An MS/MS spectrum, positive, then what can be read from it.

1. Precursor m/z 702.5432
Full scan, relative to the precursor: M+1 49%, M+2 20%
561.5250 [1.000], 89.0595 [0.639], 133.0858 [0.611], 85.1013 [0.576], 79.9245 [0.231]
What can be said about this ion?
Likely the lipid PE O-34:2 (C39H76NO7P, [M+H]+). (p = 0.71). Retention time: 839 s. Collision energy 30.
Peaks:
  85.1013: C6H13+

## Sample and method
Organism or sample type: Caenorhabditis elegans
Acquired on: Thermo Orbitrap ID-X Tribrid
Study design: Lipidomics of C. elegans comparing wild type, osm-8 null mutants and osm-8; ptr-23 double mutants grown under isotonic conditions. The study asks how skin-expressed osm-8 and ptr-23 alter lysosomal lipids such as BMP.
Sample metadata: medium: NGM plates with OP50, 51 mM NaCl; method: positive mode lipidomics, C18; material: whole worms (day 1 adults); time: day 1 adult; genotype: osm-8(dr170) mutant
Data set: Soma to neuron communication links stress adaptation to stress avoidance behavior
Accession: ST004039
